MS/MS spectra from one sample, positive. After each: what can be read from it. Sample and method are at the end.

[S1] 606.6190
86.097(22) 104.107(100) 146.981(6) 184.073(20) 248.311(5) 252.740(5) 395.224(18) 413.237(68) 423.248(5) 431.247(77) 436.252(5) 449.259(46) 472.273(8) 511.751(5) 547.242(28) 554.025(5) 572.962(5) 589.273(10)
By mass alone: 104.107 C5H14NO+, 86.097 C5H12N+. Often a marker: 104.107 (choline); isomers are possible. Formula: undetermined. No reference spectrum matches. Retention time: 5.5 min.

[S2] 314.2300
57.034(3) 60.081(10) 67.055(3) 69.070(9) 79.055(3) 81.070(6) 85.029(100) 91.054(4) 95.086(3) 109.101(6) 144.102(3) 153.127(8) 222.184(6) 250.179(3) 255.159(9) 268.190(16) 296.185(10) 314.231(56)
Best ion formula, uncertain: C17H32NO4+. Estimated probability 0.76. Retention time: 4.5 min.
Assigned peaks: 314.231 C17H32NO4+ (precursor) | 268.190 C15H26NO3+ | 255.159 C14H23O4+ | 222.184 C14H24NO+ | 153.127 C10H17O+ | 109.101 C8H13+ | 91.054 C7H7+ | 85.029 C4H5O2+ | 81.070 C6H9+ | 69.070 C5H9+ | 60.081 C3H10N+

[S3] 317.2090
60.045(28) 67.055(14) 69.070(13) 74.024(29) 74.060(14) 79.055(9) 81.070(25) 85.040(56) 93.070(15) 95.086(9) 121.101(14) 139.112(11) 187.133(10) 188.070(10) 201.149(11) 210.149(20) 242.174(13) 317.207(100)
By mass alone: 121.101 C9H13+, 95.086 C7H11+, 93.070 C7H9+, 85.040 C3H5N2O+, 81.070 C6H9+, 79.055 C6H7+, 74.060 C3H8NO+, 74.024 C2H4NO2+, 69.070 C5H9+, 67.055 C5H7+, 60.045 C2H6NO+. Formula: undetermined. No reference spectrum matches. Retention time: 4.3 min.

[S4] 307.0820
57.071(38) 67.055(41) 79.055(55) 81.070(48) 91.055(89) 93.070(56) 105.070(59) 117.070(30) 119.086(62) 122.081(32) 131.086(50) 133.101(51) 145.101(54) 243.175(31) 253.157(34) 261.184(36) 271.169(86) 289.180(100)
Best ion formula, uncertain: C16H11N4O3+. The call may need more than this one scan. Retention time: 5.5 min.

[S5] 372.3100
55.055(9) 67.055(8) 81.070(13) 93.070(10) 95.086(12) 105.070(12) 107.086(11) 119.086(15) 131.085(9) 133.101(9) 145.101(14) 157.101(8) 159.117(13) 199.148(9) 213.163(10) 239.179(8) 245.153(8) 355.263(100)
Best ion formula, uncertain: C21H42NO4+. A better scan would help confirm this. Some main peaks are unassigned, so the spectrum may be mixed. Retention time: 5.6 min.

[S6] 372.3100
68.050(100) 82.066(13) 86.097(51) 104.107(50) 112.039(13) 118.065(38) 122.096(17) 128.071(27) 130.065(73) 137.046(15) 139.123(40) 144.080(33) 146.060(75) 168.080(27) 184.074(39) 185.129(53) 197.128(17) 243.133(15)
By mass alone: 104.107 C5H14NO+, 86.097 C5H12N+, 82.066 C5H8N+, 68.050 C4H6N+. Often a marker: 104.107 (choline); isomers are possible. Ranked ion formulas (unconfirmed): C21H42NO4+ 0.59. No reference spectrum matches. Retention time: 4.1 min.

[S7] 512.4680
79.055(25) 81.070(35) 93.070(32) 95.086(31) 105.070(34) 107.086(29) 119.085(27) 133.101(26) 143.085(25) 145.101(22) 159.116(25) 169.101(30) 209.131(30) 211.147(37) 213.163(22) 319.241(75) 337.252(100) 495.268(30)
By mass alone: 107.086 C8H11+, 95.086 C7H11+, 93.070 C7H9+, 81.070 C6H9+, 79.055 C6H7+. Formula: undetermined. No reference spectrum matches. Retention time: 5.1 min.

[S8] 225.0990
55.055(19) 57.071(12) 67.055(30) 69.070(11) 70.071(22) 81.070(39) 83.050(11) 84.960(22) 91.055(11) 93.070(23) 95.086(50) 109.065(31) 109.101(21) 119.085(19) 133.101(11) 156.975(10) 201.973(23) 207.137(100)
By mass alone: 109.101 C8H13+, 95.086 C7H11+, 93.070 C7H9+, 91.055 C7H7+, 81.070 C6H9+, 69.070 C5H9+, 67.055 C5H7+, 57.071 C4H9+, 55.055 C4H7+. Formula: undetermined. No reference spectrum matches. Retention time: 4.7 min.

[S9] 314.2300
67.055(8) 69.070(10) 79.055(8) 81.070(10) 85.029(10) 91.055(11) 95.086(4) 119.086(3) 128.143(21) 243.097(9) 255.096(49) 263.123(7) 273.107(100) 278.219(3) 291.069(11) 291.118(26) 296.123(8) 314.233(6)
Best ion formula, uncertain: C17H32NO4+. A better scan would help confirm this. Some main peaks are unassigned, so the spectrum may be mixed. Retention time: 4.9 min.

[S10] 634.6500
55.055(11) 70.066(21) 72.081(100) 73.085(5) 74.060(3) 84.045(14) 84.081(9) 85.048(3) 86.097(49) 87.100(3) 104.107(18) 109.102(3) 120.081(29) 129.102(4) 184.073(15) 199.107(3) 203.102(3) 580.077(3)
Ranked ion formulas (unconfirmed): C42H84NO2+ 0.67. Under C42H84NO2+: peaks explained: 120.081 C8H10N+, 104.107 C5H14NO+, 86.097 C5H12N+, 84.081 C5H10N+, 84.045 C4H6NO+, 72.081 C4H10N+, 70.066 C4H8N+, 55.055 C4H7+. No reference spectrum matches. Retention time: 4.2 min.

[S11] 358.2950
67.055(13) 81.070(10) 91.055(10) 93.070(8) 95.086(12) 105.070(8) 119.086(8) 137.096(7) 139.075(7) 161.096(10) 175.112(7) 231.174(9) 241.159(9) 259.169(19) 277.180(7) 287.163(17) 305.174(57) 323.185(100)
Best ion formula, uncertain: C20H40NO4+. A better scan would help confirm this. Some main peaks are unassigned, so the spectrum may be mixed. Retention time: 5.1 min.

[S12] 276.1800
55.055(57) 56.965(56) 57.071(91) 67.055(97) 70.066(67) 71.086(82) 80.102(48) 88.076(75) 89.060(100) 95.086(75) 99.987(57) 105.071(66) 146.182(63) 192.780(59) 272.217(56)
Best ion formula, uncertain: C13H26NO5+. A better scan would help confirm this. Estimated probability 0.83. Retention time: 5.2 min.
Assigned peaks: 105.071 C8H9+ | 95.086 C7H11+ | 89.060 C4H9O2+ | 71.086 C5H11+ | 67.055 C5H7+ | 57.071 C4H9+ | 55.055 C4H7+

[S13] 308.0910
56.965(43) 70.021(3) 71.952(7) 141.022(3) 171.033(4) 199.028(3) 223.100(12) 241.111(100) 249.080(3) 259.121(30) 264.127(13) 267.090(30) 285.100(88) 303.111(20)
Likely metal adduct ion. Estimated probability 0.63. Retention time: 4.9 min.

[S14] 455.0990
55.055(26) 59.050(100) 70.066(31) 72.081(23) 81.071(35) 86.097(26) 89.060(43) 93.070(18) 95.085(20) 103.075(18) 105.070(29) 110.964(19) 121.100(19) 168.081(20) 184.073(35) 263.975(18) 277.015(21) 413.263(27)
By mass alone: 105.070 C8H9+, 93.070 C7H9+, 89.060 C4H9O2+, 86.097 C5H12N+, 81.071 C6H9+, 72.081 C4H10N+, 70.066 C4H8N+, 59.050 C3H7O+, 55.055 C4H7+. Often a marker: 89.060 (polyethylene glycol unit), 70.066 (proline immonium); isomers are possible. Formula: undetermined. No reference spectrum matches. Retention time: 5.1 min.

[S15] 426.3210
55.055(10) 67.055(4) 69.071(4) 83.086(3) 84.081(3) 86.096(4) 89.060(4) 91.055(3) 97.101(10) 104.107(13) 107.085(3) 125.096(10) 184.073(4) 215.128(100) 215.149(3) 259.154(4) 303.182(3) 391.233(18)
Ranked ion formulas (unconfirmed): C24H44NO5+ 0.61. Under C24H44NO5+: fragment formulas: 215.128 C11H19O4+, 125.096 C8H13O+, 97.101 C7H13+, 69.071 C5H9+, 67.055 C5H7+, 55.055 C4H7+. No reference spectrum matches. Retention time: 4.4 min.

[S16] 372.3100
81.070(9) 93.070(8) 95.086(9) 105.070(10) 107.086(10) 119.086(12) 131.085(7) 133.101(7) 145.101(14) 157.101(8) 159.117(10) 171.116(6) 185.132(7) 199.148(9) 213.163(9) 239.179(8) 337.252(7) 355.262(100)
The ion is C21H42NO4+. A better scan would help confirm this. Some main peaks are unassigned, so the spectrum may be mixed. Retention time: 5.1 min.

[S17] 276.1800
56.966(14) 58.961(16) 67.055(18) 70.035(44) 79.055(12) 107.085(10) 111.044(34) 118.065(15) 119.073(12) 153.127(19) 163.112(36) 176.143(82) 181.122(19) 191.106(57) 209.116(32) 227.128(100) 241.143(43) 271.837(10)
Best ion formula, uncertain: C13H26NO5+. A better scan would help confirm this. Estimated probability 0.86. Retention time: 4.8 min.
Assigned peaks: 241.143 C13H21O4+ | 227.128 C12H19O4+ | 209.116 C12H17O3+ | 191.106 C12H15O2+ | 181.122 C11H17O2+ | 176.143 C12H18N+ | 163.112 C11H15O+ | 153.127 C10H17O+ | 118.065 C8H8N+ | 111.044 C6H7O2+ | 107.085 C8H11+ | 79.055 C6H7+ | 67.055 C5H7+

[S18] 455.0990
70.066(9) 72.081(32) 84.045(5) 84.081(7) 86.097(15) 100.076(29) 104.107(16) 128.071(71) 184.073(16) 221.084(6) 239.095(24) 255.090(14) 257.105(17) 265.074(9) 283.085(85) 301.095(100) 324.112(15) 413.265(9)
Likely metal adduct ion. Estimated probability 0.50. Retention time: 4.1 min.

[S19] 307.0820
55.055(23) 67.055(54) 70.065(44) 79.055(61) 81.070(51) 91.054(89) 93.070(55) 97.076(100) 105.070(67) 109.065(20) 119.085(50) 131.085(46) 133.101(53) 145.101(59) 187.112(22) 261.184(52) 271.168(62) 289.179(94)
By mass alone: 105.070 C8H9+, 97.076 C5H9N2+, 93.070 C7H9+, 91.054 C7H7+, 81.070 C6H9+, 79.055 C6H7+, 70.065 C4H8N+, 67.055 C5H7+, 55.055 C4H7+. Often a marker: 91.054 (benzyl or tropylium), 70.065 (proline immonium); isomers are possible. Formula: undetermined. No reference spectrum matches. Retention time: 4.7 min.

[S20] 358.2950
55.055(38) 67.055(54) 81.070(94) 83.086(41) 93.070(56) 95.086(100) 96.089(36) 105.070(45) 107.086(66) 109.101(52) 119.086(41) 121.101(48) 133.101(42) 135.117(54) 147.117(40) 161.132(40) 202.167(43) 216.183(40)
Best ion formula, uncertain: C20H40NO4+. A better scan would help confirm this. Estimated probability 0.75. Retention time: 5.5 min.
Assigned peaks: 161.132 C12H17+ | 147.117 C11H15+ | 135.117 C10H15+ | 133.101 C10H13+ | 121.101 C9H13+ | 119.086 C9H11+ | 109.101 C8H13+ | 107.086 C8H11+ | 105.070 C8H9+ | 95.086 C7H11+ | 93.070 C7H9+ | 83.086 C6H11+ | 81.070 C6H9+ | 67.055 C5H7+ | 55.055 C4H7+

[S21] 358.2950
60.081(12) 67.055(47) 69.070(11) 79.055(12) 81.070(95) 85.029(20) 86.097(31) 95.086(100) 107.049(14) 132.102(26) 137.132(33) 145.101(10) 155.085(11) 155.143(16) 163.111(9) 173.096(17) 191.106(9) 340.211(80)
The ion is C20H40NO4+. A better scan would help confirm this. Estimated probability 0.92. Retention time: 4.8 min.
Assigned peaks: 191.106 C12H15O2+ | 173.096 C12H13O+ | 163.111 C11H15O+ | 155.143 C10H19O+ | 155.085 C12H11+ | 145.101 C11H13+ | 137.132 C10H17+ | 132.102 C6H14NO2+ | 107.049 C7H7O+ | 95.086 C7H11+ | 86.097 C5H12N+ | 85.029 C4H5O2+ | 81.070 C6H9+ | 79.055 C6H7+ | 69.070 C5H9+ | 67.055 C5H7+ | 60.081 C3H10N+

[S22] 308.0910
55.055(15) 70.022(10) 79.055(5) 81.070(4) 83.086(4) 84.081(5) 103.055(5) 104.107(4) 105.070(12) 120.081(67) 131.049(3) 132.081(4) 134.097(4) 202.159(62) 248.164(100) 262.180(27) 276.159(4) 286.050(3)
By mass alone: 105.070 C8H9+, 103.055 C8H7+, 55.055 C4H7+. Formula: undetermined. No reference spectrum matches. Retention time: 4.1 min.

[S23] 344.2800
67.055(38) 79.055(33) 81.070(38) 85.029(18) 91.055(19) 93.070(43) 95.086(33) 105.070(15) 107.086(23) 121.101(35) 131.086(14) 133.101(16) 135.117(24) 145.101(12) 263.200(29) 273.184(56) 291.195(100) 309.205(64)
The ion is C19H38NO4+. A better scan would help confirm this. Estimated probability 0.96. Retention time: 5.7 min.
Assigned peaks: 263.200 C17H27O2+ | 145.101 C11H13+ | 135.117 C10H15+ | 133.101 C10H13+ | 131.086 C10H11+ | 121.101 C9H13+ | 107.086 C8H11+ | 105.070 C8H9+ | 95.086 C7H11+ | 93.070 C7H9+ | 91.055 C7H7+ | 85.029 C4H5O2+ | 81.070 C6H9+ | 79.055 C6H7+ | 67.055 C5H7+

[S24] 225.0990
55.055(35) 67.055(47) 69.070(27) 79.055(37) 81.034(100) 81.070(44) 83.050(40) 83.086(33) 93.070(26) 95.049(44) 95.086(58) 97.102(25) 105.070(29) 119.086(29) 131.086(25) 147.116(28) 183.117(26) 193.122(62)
By mass alone: 131.086 C10H11+, 119.086 C9H11+, 105.070 C8H9+, 95.086 C7H11+, 93.070 C7H9+, 83.086 C6H11+, 81.070 C6H9+, 79.055 C6H7+, 69.070 C5H9+, 67.055 C5H7+, 55.055 C4H7+. Formula: undetermined. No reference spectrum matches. Retention time: 5.1 min.

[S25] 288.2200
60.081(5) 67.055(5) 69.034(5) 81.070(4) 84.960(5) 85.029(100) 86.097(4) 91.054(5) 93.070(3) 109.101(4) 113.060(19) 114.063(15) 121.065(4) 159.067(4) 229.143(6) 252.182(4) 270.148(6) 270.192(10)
Best ion formula, uncertain: C15H30NO4+. Estimated probability 0.80. Retention time: 4.4 min.
Assigned peaks: 229.143 C12H21O4+ | 113.060 C6H9O2+ | 91.054 C7H7+ | 85.029 C4H5O2+ | 69.034 C4H5O+ | 67.055 C5H7+ | 60.081 C3H10N+

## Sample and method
Species: Papio
Mass spectrometer: Q Exactive
Preparation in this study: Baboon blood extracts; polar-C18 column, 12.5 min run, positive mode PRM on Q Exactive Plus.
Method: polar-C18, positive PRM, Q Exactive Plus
Material: blood
Study: Massive UTEP BB Pos PRM 04192019
